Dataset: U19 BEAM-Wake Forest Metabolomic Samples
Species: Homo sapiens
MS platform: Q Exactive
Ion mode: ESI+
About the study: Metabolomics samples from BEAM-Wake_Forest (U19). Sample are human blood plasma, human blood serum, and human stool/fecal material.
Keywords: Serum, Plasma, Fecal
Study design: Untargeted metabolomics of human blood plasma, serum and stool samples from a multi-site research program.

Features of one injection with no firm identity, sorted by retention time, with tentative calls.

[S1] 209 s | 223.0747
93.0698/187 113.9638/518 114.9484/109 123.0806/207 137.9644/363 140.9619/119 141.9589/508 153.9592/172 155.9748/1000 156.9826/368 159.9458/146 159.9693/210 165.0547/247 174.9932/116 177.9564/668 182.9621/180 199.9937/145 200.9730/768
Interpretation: By mass alone: 93.0698 C7H9+.

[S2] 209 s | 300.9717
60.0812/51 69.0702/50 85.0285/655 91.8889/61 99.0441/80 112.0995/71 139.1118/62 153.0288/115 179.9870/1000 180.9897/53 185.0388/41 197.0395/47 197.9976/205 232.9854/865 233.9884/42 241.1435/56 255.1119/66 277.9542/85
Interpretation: Reads as inorganic or metal-containing ion. A better scan would help confirm this.

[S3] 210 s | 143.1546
70.0129/193 71.0494/73 72.0810/234[C4H10N+] 79.0180/506 84.9598/207 85.0761/105[C4H9N2+] 88.0231/163 98.0964/122[C6H12N+] 99.0441/330 100.1121/556[C6H14N+] 114.1153/1000 115.1187/66 116.9720/211 117.9798/72 120.0238/205 122.0194/84 127.0392/63 143.1545/117[C8H19N2+ precursor]
Interpretation: Ion C8H19N2+, likely [M+H]+ of C8H18N2; structure open.

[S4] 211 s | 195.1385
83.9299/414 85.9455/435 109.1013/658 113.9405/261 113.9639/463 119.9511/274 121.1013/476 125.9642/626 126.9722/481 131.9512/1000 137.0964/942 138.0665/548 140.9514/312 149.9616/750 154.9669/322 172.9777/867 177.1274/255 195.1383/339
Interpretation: Tentative composition C12H19O2+. Much of the strong signal is not assigned to this ion.

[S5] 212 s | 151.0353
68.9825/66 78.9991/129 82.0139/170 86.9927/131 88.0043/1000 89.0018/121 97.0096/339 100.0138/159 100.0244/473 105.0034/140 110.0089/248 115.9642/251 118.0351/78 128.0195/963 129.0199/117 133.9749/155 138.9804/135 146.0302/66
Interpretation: Reads as magnesium adduct ion (MgC5H7N2O2+). A better scan would help confirm this.

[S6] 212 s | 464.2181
53.9692/69 71.0802/65 89.9997/74 90.9770/99 232.9854/379 261.8977/80 288.1596/116[C17H22NO3+] 293.7968/85 297.1231/1000[C17H17N2O3+] 298.1269/139 300.3638/69 315.2649/75 386.3557/77 394.0280/83 401.9789/86 464.2173/572[C26H30N3O5+ precursor]
Interpretation: Tentative composition C26H30N3O5+.

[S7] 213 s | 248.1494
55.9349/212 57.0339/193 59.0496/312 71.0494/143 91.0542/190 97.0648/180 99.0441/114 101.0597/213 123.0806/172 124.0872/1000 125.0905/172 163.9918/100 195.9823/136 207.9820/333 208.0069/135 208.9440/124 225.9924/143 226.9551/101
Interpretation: Tentative composition C11H22NO5+. A better scan would help confirm this.

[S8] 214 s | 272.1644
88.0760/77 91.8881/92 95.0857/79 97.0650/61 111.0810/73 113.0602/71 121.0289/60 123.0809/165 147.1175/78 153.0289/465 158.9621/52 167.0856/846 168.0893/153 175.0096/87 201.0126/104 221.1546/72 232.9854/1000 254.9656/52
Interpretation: Composition C17H22NO2+; not identified further. Much of the strong signal is not assigned to this ion.

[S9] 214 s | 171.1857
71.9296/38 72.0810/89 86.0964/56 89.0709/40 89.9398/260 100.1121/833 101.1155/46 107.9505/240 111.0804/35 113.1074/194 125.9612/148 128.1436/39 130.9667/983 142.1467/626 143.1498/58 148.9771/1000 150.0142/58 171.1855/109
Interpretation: Composition C10H23N2+; not identified further. A better scan would help confirm this. Much of the strong signal is not assigned to this ion.

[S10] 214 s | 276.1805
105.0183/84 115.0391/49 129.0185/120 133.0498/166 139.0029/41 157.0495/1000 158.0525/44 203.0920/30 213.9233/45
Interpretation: Tentative composition C13H26NO5+. A better scan would help confirm this. Much of the strong signal is not assigned to this ion.

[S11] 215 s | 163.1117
93.0699/111[C7H9+] 100.0243/243 105.0700/212[C8H9+] 107.0492/451[C7H7O+] 107.0857/137[C8H11+] 116.9519/157 116.9664/138 117.9599/128 118.9676/200 119.0857/320[C9H11+] 119.9753/234 121.1013/137[C9H13+] 135.0804/247[C9H11O+] 139.9825/545 145.1013/1000[C11H13+] 146.0813/182 146.1045/109 163.1116/534[C11H15O+ precursor]
Interpretation: Ion C11H15O+, likely [M+H]+ of C11H14O; structure open.
Possible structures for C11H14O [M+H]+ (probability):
  CC1=CC2=CC(=O)CCC2CC1 (19%)
  8-methyl-4,4a,5,6-tetrahydro-3H-naphthalen-2-one, CC1=CCCC2CCC(=O)C=C12 (9%)
  4a-methyl-1,5,8,8a-tetrahydronaphthalen-2-one, CC12C=CC(=O)CC1CC=CC2 (6%)
  other (66%)

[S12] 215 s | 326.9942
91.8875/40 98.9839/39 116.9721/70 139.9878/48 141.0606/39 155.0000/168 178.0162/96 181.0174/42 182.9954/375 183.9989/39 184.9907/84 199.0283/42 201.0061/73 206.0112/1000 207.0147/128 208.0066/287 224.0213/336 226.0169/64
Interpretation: Not annotated.

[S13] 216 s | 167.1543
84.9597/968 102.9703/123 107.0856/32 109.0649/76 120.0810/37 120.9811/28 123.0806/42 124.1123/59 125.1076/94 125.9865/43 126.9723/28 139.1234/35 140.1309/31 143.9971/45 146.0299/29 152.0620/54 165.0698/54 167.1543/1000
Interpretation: Tentative composition C10H19N2+. This spectrum alone may not be enough to confirm it.

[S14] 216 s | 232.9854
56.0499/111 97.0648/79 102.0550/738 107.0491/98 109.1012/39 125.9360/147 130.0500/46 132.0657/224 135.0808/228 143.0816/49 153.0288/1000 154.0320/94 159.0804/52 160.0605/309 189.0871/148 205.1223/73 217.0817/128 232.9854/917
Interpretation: Neutral losses: SO3 to 153.0288.

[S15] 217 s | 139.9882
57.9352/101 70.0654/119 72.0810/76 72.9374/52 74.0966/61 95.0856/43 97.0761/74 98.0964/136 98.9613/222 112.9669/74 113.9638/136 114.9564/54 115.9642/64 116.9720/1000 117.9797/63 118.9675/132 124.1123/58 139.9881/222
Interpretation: Reads as inorganic or metal-containing ion.

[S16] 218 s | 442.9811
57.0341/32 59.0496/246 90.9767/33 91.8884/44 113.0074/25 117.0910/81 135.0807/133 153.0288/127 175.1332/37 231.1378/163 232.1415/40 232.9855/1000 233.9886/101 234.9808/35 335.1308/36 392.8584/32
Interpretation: Reads as inorganic or metal-containing ion. A better scan would help confirm this.

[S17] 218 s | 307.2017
74.0967/56[C4H12N+] 83.0856/32 90.9766/83 122.0966/315[C8H12N+] 126.0917/70[C7H12NO+] 164.1071/94[C10H14NO+] 181.0172/54 182.1179/1000[C10H16NO2+] 183.1212/97 193.0862/42[C11H13O3+] 199.0282/30 244.9795/37 247.1804/219[C15H23N2O+] 248.1844/37 255.8815/86 262.9897/99 281.0005/45 307.2016/107[C17H27N2O3+ precursor]
Interpretation: Ion C17H27N2O3+, likely [M+H]+ of C17H26N2O3; structure open. A better scan would help confirm this.

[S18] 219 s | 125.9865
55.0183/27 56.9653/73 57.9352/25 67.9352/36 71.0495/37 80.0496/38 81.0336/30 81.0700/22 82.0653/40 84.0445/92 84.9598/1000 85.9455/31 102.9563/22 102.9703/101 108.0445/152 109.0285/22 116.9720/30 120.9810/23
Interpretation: Reads as calcium adduct ion (CaC3H4NO2+).

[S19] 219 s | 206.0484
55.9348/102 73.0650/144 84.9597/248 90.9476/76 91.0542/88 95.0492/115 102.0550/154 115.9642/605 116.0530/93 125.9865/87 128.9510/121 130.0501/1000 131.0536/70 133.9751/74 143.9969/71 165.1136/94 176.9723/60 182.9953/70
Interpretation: By mass alone: 130.0501 C5H8NO3+, 102.0550 C4H8NO2+, 95.0492 C6H7O+, 91.0542 C7H7+, 73.0650 C4H9O+.

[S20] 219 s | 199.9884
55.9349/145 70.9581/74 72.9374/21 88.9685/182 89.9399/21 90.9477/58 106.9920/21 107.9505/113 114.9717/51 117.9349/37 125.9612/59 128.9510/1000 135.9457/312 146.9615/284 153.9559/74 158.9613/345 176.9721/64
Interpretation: Reads as inorganic or metal-containing ion.

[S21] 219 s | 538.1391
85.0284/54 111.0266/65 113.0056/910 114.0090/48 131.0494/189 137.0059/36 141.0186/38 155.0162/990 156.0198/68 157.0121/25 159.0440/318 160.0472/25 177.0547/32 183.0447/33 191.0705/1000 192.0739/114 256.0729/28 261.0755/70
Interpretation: By mass alone: 85.0284 C4H5O2+.

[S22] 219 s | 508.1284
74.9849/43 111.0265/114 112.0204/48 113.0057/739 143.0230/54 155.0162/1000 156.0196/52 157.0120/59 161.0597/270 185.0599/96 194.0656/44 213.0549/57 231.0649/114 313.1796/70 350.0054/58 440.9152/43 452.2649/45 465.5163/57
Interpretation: Not annotated.

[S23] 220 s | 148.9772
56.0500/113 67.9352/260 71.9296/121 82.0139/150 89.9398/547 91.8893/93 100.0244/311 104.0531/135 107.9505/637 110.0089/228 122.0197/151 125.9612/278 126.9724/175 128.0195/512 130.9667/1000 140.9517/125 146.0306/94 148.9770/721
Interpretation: Reads as inorganic or metal-containing ion.

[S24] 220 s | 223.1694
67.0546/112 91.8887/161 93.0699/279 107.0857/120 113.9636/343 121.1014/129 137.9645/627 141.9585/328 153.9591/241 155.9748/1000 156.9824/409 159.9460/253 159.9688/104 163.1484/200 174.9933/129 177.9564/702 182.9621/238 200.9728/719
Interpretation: Tentative composition C14H23O2+. Much of the strong signal is not assigned to this ion.

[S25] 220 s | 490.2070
69.0701/89[C5H9+] 84.0809/114[C5H10N+] 86.0966/153[C5H12N+] 93.9900/55 112.0758/538[C6H10NO+] 113.0792/61 169.0648/324[C12H9O+] 197.0605/114[C13H9O2+] 201.0917/201[C13H13O2+] 229.0860/1000[C14H13O3+] 230.0894/176 260.1838/55 298.0932/58[C13H16NO7+] 314.1748/599[C19H24NO3+] 315.1790/115 340.1049/65 341.7217/64 379.7917/55
Interpretation: Ion C25H32NO9+, likely [M+H]+ of C25H31NO9; structure open. Likely class: Organooxygen compounds.
Possible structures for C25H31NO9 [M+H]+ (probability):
  COc1cc(C=CC=CC=CC(=O)N2CCCCC2)ccc1OC1OC(C(=O)O)C(O)C(O)C1O (in silico) (15%)
  other (85%)
